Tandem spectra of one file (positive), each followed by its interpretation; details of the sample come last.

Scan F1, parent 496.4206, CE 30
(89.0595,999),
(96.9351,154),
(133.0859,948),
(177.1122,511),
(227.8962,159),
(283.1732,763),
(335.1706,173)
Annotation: C26H58NO7+; most likely C26H54O7 as [M+NH4]+. No structure assigned. Likely class: Organooxygen compounds. (p = 0.90). Elutes at 21.7 min.
Ranked candidates for C26H54O7 [M+NH4]+: 3,6,9,12,15,18-Hexaoxadotriacontan-1-ol, CCCCCCCCCCCCCCOCCOCCOCCOCCOCCOCCO, p=0.30; CCCCCCCCCCCCC(C)OCCOCCOCCOCCOCCOCCO (in silico), p=0.07; other, p=0.63

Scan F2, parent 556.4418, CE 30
(89.0595,857) C4H9O2+,
(91.0111,112),
(109.9612,110),
(133.0857,999) C6H13O3+,
(177.1120,347) C8H17O4+,
(213.7774,108),
(371.2285,139),
(501.4357,134)
Annotation: Likely Octaethylene glycol monododecyl ether, CCCCCCCCCCCCOCCOCCOCCOCCOCCOCCOCCOCCO or a close isomer (C28H58O9, [M+NH4]+). Likely class: Organooxygen compounds. (p = 0.74). Elutes at 21.7 min.
Ranked candidates for C28H58O9 [M+NH4]+: Octaethylene glycol monododecyl ether, CCCCCCCCCCCCOCCOCCOCCOCCOCCOCCOCCOCCO, p=0.74; other, p=0.26

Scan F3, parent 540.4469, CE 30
(89.0594,866),
(93.9887,112),
(133.0854,999),
(145.0936,109),
(177.1121,325),
(192.9976,107),
(327.2009,387) C14H31O8+,
(482.2702,117),
(508.0279,120)
Annotation: [M+NH4]+ of C28H58O8; a weak lead is CCCCCCCCCCCCCCOCCOCCOCCOCCOCCOCCOCCO or something close to it. Likely class: Organooxygen compounds. (p = 0.59). Elutes at 21.7 min.
Ranked candidates for C28H58O8 [M+NH4]+: CCCCCCCCCCCCCCOCCOCCOCCOCCOCCOCCOCCO, p=0.59; other, p=0.41

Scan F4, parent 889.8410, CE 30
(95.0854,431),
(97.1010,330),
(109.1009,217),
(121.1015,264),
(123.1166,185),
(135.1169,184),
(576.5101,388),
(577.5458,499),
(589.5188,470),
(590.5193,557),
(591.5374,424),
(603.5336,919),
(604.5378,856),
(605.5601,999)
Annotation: Small ions: 135.1169 C10H15+, 123.1166 C9H15+, 109.1009 C8H13+, 97.1010 C7H13+, 95.0854 C7H11+. The spectrum may be mixed. Elutes at 21.7 min.

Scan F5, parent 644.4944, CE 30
(89.0592,999) C4H9O2+,
(133.0851,665) C6H13O3+,
(145.1272,138),
(177.1122,270) C8H17O4+,
(358.8135,122),
(500.1955,145)
Annotation: C32H70NO11+; most likely C32H66O11 as [M+NH4]+. No structure assigned. (p = 0.86). Elutes at 21.7 min.
Ranked candidates for C32H66O11 [M+NH4]+: CCCCCCCCCCCCOCCOCCOCCOCCOCCOCCOCCOCCOCCOCCO, p=0.37; CC(C)CC(C)CC(CC(C)C)OCCOCCOCCOCCOCCOCCOCCOCCOCCOCCO, p=0.06; CCCCCCCCCCC(C)OCCOCCOCCOCCOCCOCCOCCOCCOCCOCCO (in silico), p=0.04; other, p=0.53

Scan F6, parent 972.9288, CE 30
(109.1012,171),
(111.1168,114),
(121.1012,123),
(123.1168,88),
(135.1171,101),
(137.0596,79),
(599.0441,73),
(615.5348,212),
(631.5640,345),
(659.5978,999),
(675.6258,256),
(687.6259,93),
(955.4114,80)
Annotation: Small ions: 137.0596 C8H9O2+, 123.1168 C9H15+, 121.1012 C9H13+, 111.1168 C8H15+, 109.1012 C8H13+. The spectrum may be mixed. Elutes at 21.7 min.

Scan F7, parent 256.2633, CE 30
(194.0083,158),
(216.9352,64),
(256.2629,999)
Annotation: Tentative composition C16H34NO+. A better scan would help confirm this. Elutes at 21.7 min.

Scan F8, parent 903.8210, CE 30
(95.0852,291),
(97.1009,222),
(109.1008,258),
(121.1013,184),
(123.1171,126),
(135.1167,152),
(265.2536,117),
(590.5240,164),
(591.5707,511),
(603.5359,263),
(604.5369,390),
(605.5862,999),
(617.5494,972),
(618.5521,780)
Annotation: Tentative composition C57H108NO6+. The spectrum may be mixed. Elutes at 21.7 min.

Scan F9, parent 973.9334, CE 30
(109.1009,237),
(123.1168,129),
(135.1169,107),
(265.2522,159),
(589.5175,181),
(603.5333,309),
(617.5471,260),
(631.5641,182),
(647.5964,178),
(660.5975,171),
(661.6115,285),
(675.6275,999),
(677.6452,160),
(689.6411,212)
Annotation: Small ions: 135.1169 C10H15+, 123.1168 C9H15+, 109.1009 C8H13+. The spectrum may be mixed. Elutes at 21.7 min.

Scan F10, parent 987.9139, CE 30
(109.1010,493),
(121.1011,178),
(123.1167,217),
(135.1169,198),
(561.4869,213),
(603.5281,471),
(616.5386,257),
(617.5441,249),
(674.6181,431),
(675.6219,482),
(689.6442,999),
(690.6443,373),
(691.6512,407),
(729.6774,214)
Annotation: Tentative composition C63H120NO6+. Elutes at 21.7 min.

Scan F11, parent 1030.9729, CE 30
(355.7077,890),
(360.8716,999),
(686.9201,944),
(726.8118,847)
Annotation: Tentative composition C66H128NO6+. Much of the strong signal is not assigned to this ion. Elutes at 21.7 min.

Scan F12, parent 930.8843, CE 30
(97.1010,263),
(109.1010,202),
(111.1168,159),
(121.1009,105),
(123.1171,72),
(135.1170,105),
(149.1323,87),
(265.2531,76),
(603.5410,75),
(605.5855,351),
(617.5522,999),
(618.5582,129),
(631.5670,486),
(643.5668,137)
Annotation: Tentative composition C60H116NO5+. Elutes at 21.7 min.

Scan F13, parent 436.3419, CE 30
(61.9803,107),
(71.0856,122) C5H11+,
(76.0855,109),
(132.1051,108),
(149.0231,999) C8H5O3+,
(167.0348,182)
Annotation: C26H46NO4+; most likely C26H42O4 as [M+NH4]+. No structure assigned. Likely class: Benzene and substituted derivatives. A better scan would help confirm this. (p = 0.90). Elutes at 21.7 min.

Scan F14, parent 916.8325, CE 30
(97.1011,136) C7H13+,
(109.1009,158) C8H13+,
(111.1168,108) C8H15+,
(121.1014,122) C9H13+,
(123.1170,71) C9H15+,
(135.1171,124) C10H15+,
(149.1327,91) C11H17+,
(265.2537,101),
(279.2682,64) C19H35O+,
(603.5346,575) C39H71O4+,
(604.5336,73),
(617.5496,999) C40H73O4+,
(618.5551,125),
(631.5656,564) C41H75O4+
Annotation: Tentative composition C58H110NO6+. The spectrum may be mixed. Elutes at 21.7 min.

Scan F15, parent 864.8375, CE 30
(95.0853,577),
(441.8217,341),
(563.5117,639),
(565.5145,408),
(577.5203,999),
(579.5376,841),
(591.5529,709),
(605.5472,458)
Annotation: Composition C55H110NO5+; not identified further. The spectrum may be mixed. Elutes at 21.7 min.

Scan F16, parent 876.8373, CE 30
(95.0855,282) C7H11+,
(97.1007,161) C7H13+,
(109.1008,218) C8H13+,
(123.1157,115) C9H15+,
(135.1169,132) C10H15+,
(265.2527,159) C18H33O+,
(428.3995,112) C30H52O+•,
(563.5013,444) C36H67O4+,
(575.5103,130),
(577.5188,706) C37H69O4+,
(589.5193,366),
(591.5332,999) C38H71O4+,
(603.5325,195),
(617.5455,229)
Annotation: C56H110NO5+; most likely C56H106O5 as [M+NH4]+. No structure assigned. Likely class: Glycerolipids. (p = 0.90) The spectrum may be mixed. Elutes at 21.7 min.

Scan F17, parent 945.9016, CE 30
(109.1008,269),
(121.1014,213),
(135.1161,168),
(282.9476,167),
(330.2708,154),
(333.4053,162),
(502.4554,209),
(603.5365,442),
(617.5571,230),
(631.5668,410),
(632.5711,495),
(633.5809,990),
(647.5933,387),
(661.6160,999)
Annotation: Tentative composition C61H118NO5+. The selected precursor is its M+1 isotope peak. Elutes at 21.7 min.

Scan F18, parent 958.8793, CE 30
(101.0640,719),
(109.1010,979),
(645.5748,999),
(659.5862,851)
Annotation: Composition C61H116NO6+; not identified further. The spectrum may be mixed. Elutes at 21.7 min.

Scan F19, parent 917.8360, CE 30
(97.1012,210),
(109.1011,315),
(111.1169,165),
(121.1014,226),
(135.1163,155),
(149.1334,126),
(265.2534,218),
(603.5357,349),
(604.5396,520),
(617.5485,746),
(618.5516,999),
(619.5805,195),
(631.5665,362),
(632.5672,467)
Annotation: Composition C58H110NO6+; not identified further. The selected precursor is its M+1 isotope peak. The spectrum may be mixed. Elutes at 21.7 min.

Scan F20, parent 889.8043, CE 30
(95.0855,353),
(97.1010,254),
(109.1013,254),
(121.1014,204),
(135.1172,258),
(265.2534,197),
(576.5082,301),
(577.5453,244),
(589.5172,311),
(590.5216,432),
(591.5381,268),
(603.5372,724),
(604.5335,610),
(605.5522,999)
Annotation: Composition C56H106NO6+; not identified further. The selected precursor is its M+1 isotope peak. Elutes at 21.7 min.

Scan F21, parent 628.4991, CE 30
(89.0596,738) C4H9O2+,
(133.0858,999) C6H13O3+,
(177.1119,287) C8H17O4+,
(390.2673,153),
(407.4473,153)
Annotation: [M+NH4]+ of C32H66O10; a weak lead is CCCCCCCCCCCCCCOCCOCCOCCOCCOCCOCCOCCOCCOCCO or something close to it. Likely class: Organooxygen compounds. (p = 0.51). Elutes at 21.7 min.
Ranked candidates for C32H66O10 [M+NH4]+: CCCCCCCCCCCCCCOCCOCCOCCOCCOCCOCCOCCOCCOCCO, p=0.40; CCCCCCCCOCCOCCOCCOCCOCCOCCOCCOCCOCCOCCCCCC, p=0.05; CCCCCCCOCCOCCOCCOCCOCCOCCOCCOCCOCCOCCCCCCC, p=0.04; other, p=0.51

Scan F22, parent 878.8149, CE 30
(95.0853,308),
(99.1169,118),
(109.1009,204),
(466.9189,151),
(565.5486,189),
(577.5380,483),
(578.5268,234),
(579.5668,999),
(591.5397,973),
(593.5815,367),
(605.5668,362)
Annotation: Composition C55H108NO6+; not identified further. A better scan would help confirm this. The spectrum may be mixed. Elutes at 21.7 min.

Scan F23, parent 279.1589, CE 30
(90.9745,72),
(149.0231,999) C8H5O3+,
(206.9177,73)
Annotation: C16H23O4+; most likely C16H22O4 as [M+H]+. No structure assigned. Likely class: Benzene and substituted derivatives. (p = 0.76). Elutes at 21.8 min.
Ranked candidates for C16H22O4 [M+H]+: Diisobutyl phthalate, CC(C)COC(=O)c1ccccc1C(=O)OCC(C)C, p=0.30; Dibutyl phthalate, CCCCOC(=O)c1ccccc1C(=O)OCCCC, p=0.06; Octyl hydrogen phthalate, CCCCCCCCOC(=O)c1ccccc1C(=O)O, p=0.05; other, p=0.59

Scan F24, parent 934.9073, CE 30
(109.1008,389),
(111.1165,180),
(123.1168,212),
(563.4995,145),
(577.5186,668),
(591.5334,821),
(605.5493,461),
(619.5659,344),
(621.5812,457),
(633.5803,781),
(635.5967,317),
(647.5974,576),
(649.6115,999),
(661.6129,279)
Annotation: Small ions: 123.1168 C9H15+, 111.1165 C8H15+, 109.1008 C8H13+. The spectrum may be mixed. Elutes at 21.8 min.

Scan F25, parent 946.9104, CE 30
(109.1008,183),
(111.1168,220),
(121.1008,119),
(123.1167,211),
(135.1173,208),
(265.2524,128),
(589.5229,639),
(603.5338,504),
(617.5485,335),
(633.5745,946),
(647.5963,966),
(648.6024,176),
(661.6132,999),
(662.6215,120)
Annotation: Small ions: 123.1167 C9H15+, 121.1008 C9H13+, 111.1168 C8H15+, 109.1008 C8H13+. The spectrum may be mixed. Elutes at 21.8 min.

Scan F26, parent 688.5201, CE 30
(89.0596,999) C4H9O2+,
(133.0857,886) C6H13O3+,
(349.0308,164),
(372.7075,154)
Annotation: [M+NH4]+ of C34H70O12; a weak lead is CCCCCCCCCCCCOCCOCCOCCOCCOCCOCCOCCOCCOCCOCCOCCO or something close to it. (p = 0.51). Elutes at 21.8 min.
Ranked candidates for C34H70O12 [M+NH4]+: CCCCCCCCCCCCOCCOCCOCCOCCOCCOCCOCCOCCOCCOCCOCCO, p=0.28; CCCCCCCOCCOCCOCCOCCOCCOCCOCCOCCOCCOCCOCCOCCCCC, p=0.04; CCCCCCOCCOCCOCCOCCOCCOCCOCCOCCOCCOCCOCCOCCCCCC, p=0.04; other, p=0.64

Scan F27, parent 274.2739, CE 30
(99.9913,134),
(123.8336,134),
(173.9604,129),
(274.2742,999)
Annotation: Tentative composition C16H36NO2+. Elutes at 21.8 min.

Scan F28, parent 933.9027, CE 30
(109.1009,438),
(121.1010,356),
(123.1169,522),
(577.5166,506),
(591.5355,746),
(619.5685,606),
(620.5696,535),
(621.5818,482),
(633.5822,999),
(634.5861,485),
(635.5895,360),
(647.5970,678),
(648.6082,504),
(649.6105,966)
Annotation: Small ions: 123.1169 C9H15+, 121.1010 C9H13+, 109.1009 C8H13+. Elutes at 21.8 min.

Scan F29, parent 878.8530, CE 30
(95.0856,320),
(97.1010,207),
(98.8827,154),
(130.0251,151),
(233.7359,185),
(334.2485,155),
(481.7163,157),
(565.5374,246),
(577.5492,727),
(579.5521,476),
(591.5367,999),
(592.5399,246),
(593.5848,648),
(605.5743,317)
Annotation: Composition C56H112NO5+; not identified further. Much of the strong signal is not assigned to this ion. Elutes at 21.8 min.

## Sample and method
Source: Caenorhabditis elegans
Mass spectrometer: Thermo Orbitrap ID-X Tribrid
Sample metadata: genotype: wild type; material: whole worms (day 1 adults); medium: NGM plates with OP50, 51 mM NaCl; method: positive mode lipidomics, C18; time: day 1 adult; sample source: C.Elegans tissue
Study: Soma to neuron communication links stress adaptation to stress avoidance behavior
